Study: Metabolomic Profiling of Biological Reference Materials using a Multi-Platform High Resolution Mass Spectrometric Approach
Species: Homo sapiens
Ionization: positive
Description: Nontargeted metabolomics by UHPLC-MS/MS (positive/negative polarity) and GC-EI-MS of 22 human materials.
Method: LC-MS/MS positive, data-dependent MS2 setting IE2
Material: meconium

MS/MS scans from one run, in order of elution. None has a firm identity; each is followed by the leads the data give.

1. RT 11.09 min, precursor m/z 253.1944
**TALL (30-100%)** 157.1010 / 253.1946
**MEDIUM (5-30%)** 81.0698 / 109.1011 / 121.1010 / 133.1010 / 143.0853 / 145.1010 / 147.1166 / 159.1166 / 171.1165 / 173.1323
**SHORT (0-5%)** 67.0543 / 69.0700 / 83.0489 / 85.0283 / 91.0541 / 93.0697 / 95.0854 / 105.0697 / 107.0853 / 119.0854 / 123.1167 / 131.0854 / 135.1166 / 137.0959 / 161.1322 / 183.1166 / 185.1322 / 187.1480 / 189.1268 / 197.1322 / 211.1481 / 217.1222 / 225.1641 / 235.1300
Ion C19H25+, likely [M+H-2H2O]+ of C19H28O2; structure open.
Peak assignments: m/z 253.1946 C19H25+ precursor; m/z 211.1481 C16H19+; m/z 197.1322 C15H17+; m/z 187.1480 C14H19+; m/z 185.1322 C14H17+; m/z 183.1166 C14H15+; m/z 173.1323 C13H17+; m/z 171.1165 C13H15+; m/z 161.1322 C12H17+; m/z 159.1166 C12H15+; m/z 157.1010 C12H13+; m/z 147.1166 C11H15+; m/z 145.1010 C11H13+; m/z 143.0853 C11H11+; m/z 135.1166 C10H15+; m/z 133.1010 C10H13+; m/z 131.0854 C10H11+; m/z 123.1167 C9H15+; m/z 121.1010 C9H13+; m/z 119.0854 C9H11+; m/z 109.1011 C8H13+; m/z 107.0853 C8H11+; m/z 105.0697 C8H9+; m/z 95.0854 C7H11+; m/z 93.0697 C7H9+; m/z 91.0541 C7H7+; m/z 81.0698 C6H9+; m/z 69.0700 C5H9+; m/z 67.0543 C5H7+
Structure candidates for C19H28O2 [M+H-2H2O]+, most likely first: CC12C=CCC1C1C(O)C=C3CC(O)CCC3(C)C1CC2 (in silico) (7%); CC12CCC(O)CC1=CC=C1C2CCC2(C)C(O)CCC12 (6%); CC12CCC=CC1=CC(O)C1C2CCC2(C)C(O)CCC12 (in silico) (3%); not listed (84%)

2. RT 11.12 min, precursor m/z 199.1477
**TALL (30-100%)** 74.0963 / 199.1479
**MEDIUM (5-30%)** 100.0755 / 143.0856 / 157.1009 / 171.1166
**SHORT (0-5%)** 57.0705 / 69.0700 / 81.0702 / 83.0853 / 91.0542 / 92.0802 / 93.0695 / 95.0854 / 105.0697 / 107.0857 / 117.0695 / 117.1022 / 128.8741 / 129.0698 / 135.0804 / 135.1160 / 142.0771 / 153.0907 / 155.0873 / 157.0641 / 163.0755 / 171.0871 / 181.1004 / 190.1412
Tentative composition C15H19+.

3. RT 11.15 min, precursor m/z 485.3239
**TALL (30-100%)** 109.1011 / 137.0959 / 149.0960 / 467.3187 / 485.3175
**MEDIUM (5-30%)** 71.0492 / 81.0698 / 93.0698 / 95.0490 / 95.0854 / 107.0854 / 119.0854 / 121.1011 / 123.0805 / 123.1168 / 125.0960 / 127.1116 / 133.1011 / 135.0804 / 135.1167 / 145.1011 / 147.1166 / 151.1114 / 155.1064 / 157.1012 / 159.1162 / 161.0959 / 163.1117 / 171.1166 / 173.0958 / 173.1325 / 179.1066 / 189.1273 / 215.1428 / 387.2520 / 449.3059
Fragments with one fitting formula: 173.1325 C13H17+, 171.1166 C13H15+, 163.1117 C11H15O+, 159.1162 C12H15+, 157.1012 C12H13+, 155.1064 C9H15O2+, 151.1114 C10H15O+, 149.0960 C10H13O+, 147.1166 C11H15+, 145.1011 C11H13+, 137.0959 C9H13O+, 135.1167 C10H15+, 135.0804 C9H11O+, 133.1011 C10H13+, 127.1116 C8H15O+, 125.0960 C8H13O+, 123.1168 C9H15+, 123.0805 C8H11O+, 121.1011 C9H13+, 119.0854 C9H11+, 109.1011 C8H13+, 107.0854 C8H11+, 95.0854 C7H11+, 95.0490 C6H7O+, 93.0698 C7H9+, 81.0698 C6H9+, 71.0492 C4H7O+. Formula: undetermined. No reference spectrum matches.

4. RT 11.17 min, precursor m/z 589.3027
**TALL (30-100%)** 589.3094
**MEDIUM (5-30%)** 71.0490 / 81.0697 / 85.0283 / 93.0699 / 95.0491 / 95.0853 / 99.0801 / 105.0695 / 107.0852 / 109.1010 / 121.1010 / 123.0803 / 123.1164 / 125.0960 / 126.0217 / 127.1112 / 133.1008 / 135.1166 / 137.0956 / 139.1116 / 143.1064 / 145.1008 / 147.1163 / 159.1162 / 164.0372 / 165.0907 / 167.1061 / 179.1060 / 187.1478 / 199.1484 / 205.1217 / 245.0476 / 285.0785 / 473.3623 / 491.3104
Fragments with one fitting formula: 159.1162 C12H15+, 147.1163 C11H15+, 145.1008 C11H13+, 143.1064 C8H15O2+, 139.1116 C9H15O+, 137.0956 C9H13O+, 135.1166 C10H15+, 133.1008 C10H13+, 127.1112 C8H15O+, 125.0960 C8H13O+, 123.1164 C9H15+, 123.0803 C8H11O+, 121.1010 C9H13+, 109.1010 C8H13+, 107.0852 C8H11+, 105.0695 C8H9+, 99.0801 C6H11O+, 95.0853 C7H11+, 95.0491 C6H7O+, 93.0699 C7H9+, 85.0283 C4H5O2+, 81.0697 C6H9+, 71.0490 C4H7O+. Formula: undetermined. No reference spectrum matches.

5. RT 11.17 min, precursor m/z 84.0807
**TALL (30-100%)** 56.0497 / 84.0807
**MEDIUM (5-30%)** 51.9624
Ion C5H10N+, likely [M+H]+ of C5H9N; structure open. This scan alone may not settle the call.
Peak assignments: m/z 84.0807 C5H10N+ precursor; m/z 56.0497 C3H6N+
Structure candidates for C5H9N [M+H]+, most likely first: Pentanenitrile, CCCCC#N (29%); 2-Methylbutyronitrile, CCC(C)C#N (6%); 1-methyl-1-azaspiro[2.2]pentane, CN1CC12CC2 (4%); not listed (61%)

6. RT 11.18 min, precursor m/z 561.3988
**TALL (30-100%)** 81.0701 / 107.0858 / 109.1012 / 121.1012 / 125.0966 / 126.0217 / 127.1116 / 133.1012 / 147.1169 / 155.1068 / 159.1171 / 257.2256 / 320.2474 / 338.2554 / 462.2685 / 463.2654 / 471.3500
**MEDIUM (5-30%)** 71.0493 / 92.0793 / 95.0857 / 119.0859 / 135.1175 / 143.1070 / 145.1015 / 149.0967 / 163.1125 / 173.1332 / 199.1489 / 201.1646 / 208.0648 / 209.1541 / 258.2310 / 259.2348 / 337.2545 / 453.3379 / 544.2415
Fragments with one fitting formula: 159.1171 C12H15+, 155.1068 C9H15O2+, 147.1169 C11H15+, 145.1015 C11H13+, 143.1070 C8H15O2+, 133.1012 C10H13+, 127.1116 C8H15O+, 121.1012 C9H13+, 119.0859 C9H11+, 109.1012 C8H13+, 107.0858 C8H11+, 95.0857 C7H11+, 81.0701 C6H9+, 71.0493 C4H7O+. Formula: undetermined. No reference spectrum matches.

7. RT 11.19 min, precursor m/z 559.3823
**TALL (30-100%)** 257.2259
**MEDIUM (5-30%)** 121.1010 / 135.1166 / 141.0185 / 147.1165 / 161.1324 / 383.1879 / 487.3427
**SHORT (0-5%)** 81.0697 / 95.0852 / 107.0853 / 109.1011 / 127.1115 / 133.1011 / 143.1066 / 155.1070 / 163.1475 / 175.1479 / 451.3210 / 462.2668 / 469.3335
Ion C30H55O9+, likely [M+H]+ of C30H54O9; structure open. This scan alone may not settle the call.
Peak assignments: m/z 487.3427 C30H47O5+; m/z 257.2259 C19H29+; m/z 175.1479 C13H19+; m/z 161.1324 C12H17+; m/z 155.1070 C9H15O2+; m/z 147.1165 C11H15+; m/z 141.0185 C6H5O4+; m/z 135.1166 C10H15+; m/z 127.1115 C8H15O+; m/z 121.1010 C9H13+; m/z 109.1011 C8H13+; m/z 107.0853 C8H11+

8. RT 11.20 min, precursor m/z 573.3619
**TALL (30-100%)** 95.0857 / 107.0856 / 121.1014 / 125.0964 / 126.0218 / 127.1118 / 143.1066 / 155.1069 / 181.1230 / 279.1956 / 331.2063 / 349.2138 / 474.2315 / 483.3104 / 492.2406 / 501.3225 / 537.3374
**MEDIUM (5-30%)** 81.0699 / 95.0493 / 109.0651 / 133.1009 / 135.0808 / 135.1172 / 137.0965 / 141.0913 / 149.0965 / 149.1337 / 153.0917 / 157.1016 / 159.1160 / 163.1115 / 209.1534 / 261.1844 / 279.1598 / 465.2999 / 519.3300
Tentative composition C30H53O10+.
Peak assignments: m/z 519.3300 C30H47O7+; m/z 483.3104 C30H43O5+; m/z 279.1956 C17H27O3+; m/z 279.1598 C16H23O4+; m/z 261.1844 C17H25O2+; m/z 209.1534 C13H21O2+; m/z 181.1230 C11H17O2+; m/z 163.1115 C11H15O+; m/z 159.1160 C12H15+; m/z 157.1016 C12H13+; m/z 155.1069 C9H15O2+; m/z 153.0917 C9H13O2+; m/z 149.0965 C10H13O+; m/z 143.1066 C8H15O2+; m/z 141.0913 C8H13O2+; m/z 137.0965 C9H13O+; m/z 135.1172 C10H15+; m/z 135.0808 C9H11O+; m/z 133.1009 C10H13+; m/z 127.1118 C8H15O+; m/z 125.0964 C8H13O+; m/z 121.1014 C9H13+; m/z 109.0651 C7H9O+; m/z 107.0856 C8H11+; m/z 95.0857 C7H11+; m/z 95.0493 C6H7O+; m/z 81.0699 C6H9+

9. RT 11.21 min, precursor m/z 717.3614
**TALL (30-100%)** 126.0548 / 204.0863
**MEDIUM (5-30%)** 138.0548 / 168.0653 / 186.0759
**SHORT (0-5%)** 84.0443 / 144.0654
Fragments with one fitting formula: 168.0653 C8H10NO3+, 138.0548 C7H8NO2+, 126.0548 C6H8NO2+. Candidate ion formulas, none certain: C34H57N2O12S+, score 0.32. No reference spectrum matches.

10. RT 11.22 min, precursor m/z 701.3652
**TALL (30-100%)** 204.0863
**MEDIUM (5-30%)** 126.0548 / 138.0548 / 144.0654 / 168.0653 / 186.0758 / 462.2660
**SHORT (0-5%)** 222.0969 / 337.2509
Tentative composition C34H57N2O11S+. Class: Steroids and steroid derivatives.
Peak assignments: m/z 462.2660 C26H40NO4S+; m/z 204.0863 C8H14NO5+; m/z 186.0758 C8H12NO4+; m/z 168.0653 C8H10NO3+; m/z 144.0654 C6H10NO3+; m/z 138.0548 C7H8NO2+; m/z 126.0548 C6H8NO2+

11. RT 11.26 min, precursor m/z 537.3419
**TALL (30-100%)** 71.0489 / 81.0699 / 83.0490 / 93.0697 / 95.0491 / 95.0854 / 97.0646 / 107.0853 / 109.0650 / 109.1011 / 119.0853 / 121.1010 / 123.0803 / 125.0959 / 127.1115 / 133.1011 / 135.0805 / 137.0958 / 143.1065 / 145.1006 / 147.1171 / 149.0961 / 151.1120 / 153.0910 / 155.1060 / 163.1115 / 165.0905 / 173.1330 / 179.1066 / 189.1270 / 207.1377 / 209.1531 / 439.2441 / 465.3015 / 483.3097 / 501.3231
Composition C30H49O8+; not identified further.
Peak assignments: m/z 483.3097 C30H43O5+; m/z 209.1531 C13H21O2+; m/z 207.1377 C13H19O2+; m/z 189.1270 C13H17O+; m/z 179.1066 C11H15O2+; m/z 173.1330 C13H17+; m/z 165.0905 C10H13O2+; m/z 163.1115 C11H15O+; m/z 155.1060 C9H15O2+; m/z 153.0910 C9H13O2+; m/z 151.1120 C10H15O+; m/z 149.0961 C10H13O+; m/z 147.1171 C11H15+; m/z 145.1006 C11H13+; m/z 143.1065 C8H15O2+; m/z 137.0958 C9H13O+; m/z 135.0805 C9H11O+; m/z 133.1011 C10H13+; m/z 127.1115 C8H15O+; m/z 125.0959 C8H13O+; m/z 123.0803 C8H11O+; m/z 121.1010 C9H13+; m/z 119.0853 C9H11+; m/z 109.1011 C8H13+; m/z 109.0650 C7H9O+; m/z 107.0853 C8H11+; m/z 97.0646 C6H9O+; m/z 95.0854 C7H11+; m/z 95.0491 C6H7O+; m/z 93.0697 C7H9+; m/z 83.0490 C5H7O+; m/z 81.0699 C6H9+; m/z 71.0489 C4H7O+

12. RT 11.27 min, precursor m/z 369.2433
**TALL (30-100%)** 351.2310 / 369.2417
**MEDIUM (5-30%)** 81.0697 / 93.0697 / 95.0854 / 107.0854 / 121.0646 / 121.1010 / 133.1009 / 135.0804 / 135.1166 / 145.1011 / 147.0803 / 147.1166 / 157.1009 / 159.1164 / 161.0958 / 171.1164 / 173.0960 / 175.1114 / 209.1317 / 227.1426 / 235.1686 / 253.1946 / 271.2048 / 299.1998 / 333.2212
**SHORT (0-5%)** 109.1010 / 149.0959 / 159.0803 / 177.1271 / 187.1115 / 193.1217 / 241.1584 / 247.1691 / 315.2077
Tentative composition C24H33O3+. Class: Steroids and steroid derivatives.
Peak assignments: m/z 369.2417 C24H33O3+ precursor; m/z 351.2310 C24H31O2+; m/z 333.2212 C24H29O+; m/z 299.1998 C20H27O2+; m/z 271.2048 C19H27O+; m/z 253.1946 C19H25+; m/z 247.1691 C16H23O2+; m/z 241.1584 C17H21O+; m/z 235.1686 C15H23O2+; m/z 227.1426 C16H19O+; m/z 209.1317 C16H17+; m/z 193.1217 C12H17O2+; m/z 187.1115 C13H15O+; m/z 177.1271 C12H17O+; m/z 175.1114 C12H15O+; m/z 173.0960 C12H13O+; m/z 171.1164 C13H15+; m/z 161.0958 C11H13O+; m/z 159.1164 C12H15+; m/z 159.0803 C11H11O+; m/z 157.1009 C12H13+; m/z 149.0959 C10H13O+; m/z 147.1166 C11H15+; m/z 147.0803 C10H11O+; m/z 145.1011 C11H13+; m/z 135.1166 C10H15+; m/z 135.0804 C9H11O+; m/z 133.1009 C10H13+; m/z 121.1010 C9H13+; m/z 121.0646 C8H9O+; m/z 109.1010 C8H13+; m/z 107.0854 C8H11+; m/z 95.0854 C7H11+; m/z 93.0697 C7H9+; m/z 81.0697 C6H9+
Structure candidates for C24H34O4 [M+H-H2O]+, most likely first: 12alpha-Hydroxy-3-oxochola-1,4-dien-24-oic Acid, CC(CCC(=O)O)C1CCC2C3CCC4=CC(=O)C=CC4(C)C3CC(O)C12C (11%); not listed (89%)

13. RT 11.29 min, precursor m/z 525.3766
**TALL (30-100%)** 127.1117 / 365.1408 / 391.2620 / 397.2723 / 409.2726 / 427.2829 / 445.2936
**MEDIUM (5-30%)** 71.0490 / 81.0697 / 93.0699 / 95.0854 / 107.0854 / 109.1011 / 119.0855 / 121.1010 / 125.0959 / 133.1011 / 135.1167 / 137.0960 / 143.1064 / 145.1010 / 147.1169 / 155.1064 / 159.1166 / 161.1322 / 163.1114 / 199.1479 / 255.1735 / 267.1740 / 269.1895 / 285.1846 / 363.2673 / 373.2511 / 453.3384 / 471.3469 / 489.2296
Fragments with one fitting formula: 163.1114 C11H15O+, 161.1322 C12H17+, 159.1166 C12H15+, 155.1064 C9H15O2+, 147.1169 C11H15+, 145.1010 C11H13+, 143.1064 C8H15O2+, 137.0960 C9H13O+, 135.1167 C10H15+, 133.1011 C10H13+, 127.1117 C8H15O+, 125.0959 C8H13O+, 121.1010 C9H13+, 119.0855 C9H11+, 109.1011 C8H13+, 107.0854 C8H11+, 95.0854 C7H11+, 93.0699 C7H9+, 81.0697 C6H9+, 71.0490 C4H7O+. Formula: undetermined. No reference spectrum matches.

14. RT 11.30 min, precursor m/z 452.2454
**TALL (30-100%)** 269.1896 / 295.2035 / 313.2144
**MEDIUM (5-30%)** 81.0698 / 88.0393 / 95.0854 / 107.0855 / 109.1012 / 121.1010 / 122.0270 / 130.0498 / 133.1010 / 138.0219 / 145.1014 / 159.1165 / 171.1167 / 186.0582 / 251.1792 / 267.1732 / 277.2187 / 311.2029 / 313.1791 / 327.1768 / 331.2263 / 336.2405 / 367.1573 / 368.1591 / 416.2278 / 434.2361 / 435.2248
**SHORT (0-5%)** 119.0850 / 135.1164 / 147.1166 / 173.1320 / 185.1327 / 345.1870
Tentative composition C24H38NO5S+.
Peak assignments: m/z 434.2361 C24H36NO4S+; m/z 367.1573 C19H27O5S+; m/z 345.1870 C21H29O2S+; m/z 331.2263 C21H31O3+; m/z 327.1768 C21H27OS+; m/z 313.1791 C20H25O3+; m/z 311.2029 C18H31O2S+; m/z 277.2187 C15H33O2S+; m/z 269.1896 C19H25O+; m/z 267.1732 C19H23O+; m/z 251.1792 C19H23+; m/z 186.0582 C8H12NO2S+; m/z 185.1327 C14H17+; m/z 173.1320 C13H17+; m/z 171.1167 C13H15+; m/z 159.1165 C12H15+; m/z 147.1166 C11H15+; m/z 145.1014 C11H13+; m/z 138.0219 C3H8NO3S+; m/z 135.1164 C10H15+; m/z 133.1010 C10H13+; m/z 130.0498 C5H8NO3+; m/z 122.0270 C3H8NO2S+; m/z 121.1010 C9H13+; m/z 119.0850 C9H11+; m/z 109.1012 C8H13+; m/z 107.0855 C8H11+; m/z 95.0854 C7H11+; m/z 88.0393 C3H6NO2+; m/z 81.0698 C6H9+

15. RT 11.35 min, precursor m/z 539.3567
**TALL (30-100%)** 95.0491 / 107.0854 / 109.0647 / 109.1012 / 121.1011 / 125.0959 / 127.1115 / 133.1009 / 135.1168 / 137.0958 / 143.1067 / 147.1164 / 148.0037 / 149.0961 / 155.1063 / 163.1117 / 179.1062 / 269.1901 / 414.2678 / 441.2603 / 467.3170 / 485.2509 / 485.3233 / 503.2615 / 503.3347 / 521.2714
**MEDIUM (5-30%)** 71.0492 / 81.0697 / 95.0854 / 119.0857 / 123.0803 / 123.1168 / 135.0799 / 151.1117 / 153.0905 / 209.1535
Ion C30H51O8+, likely [M+H]+ of C30H50O8; structure open. Class: Prenol lipids. This scan alone may not settle the call.
Peak assignments: m/z 503.3347 C30H47O6+; m/z 269.1901 C19H25O+; m/z 209.1535 C13H21O2+; m/z 179.1062 C11H15O2+; m/z 163.1117 C11H15O+; m/z 155.1063 C9H15O2+; m/z 153.0905 C9H13O2+; m/z 151.1117 C10H15O+; m/z 149.0961 C10H13O+; m/z 147.1164 C11H15+; m/z 143.1067 C8H15O2+; m/z 137.0958 C9H13O+; m/z 135.1168 C10H15+; m/z 135.0799 C9H11O+; m/z 133.1009 C10H13+; m/z 127.1115 C8H15O+; m/z 125.0959 C8H13O+; m/z 123.1168 C9H15+; m/z 123.0803 C8H11O+; m/z 121.1011 C9H13+; m/z 119.0857 C9H11+; m/z 109.1012 C8H13+; m/z 109.0647 C7H9O+; m/z 107.0854 C8H11+; m/z 95.0854 C7H11+; m/z 95.0491 C6H7O+; m/z 81.0697 C6H9+; m/z 71.0492 C4H7O+
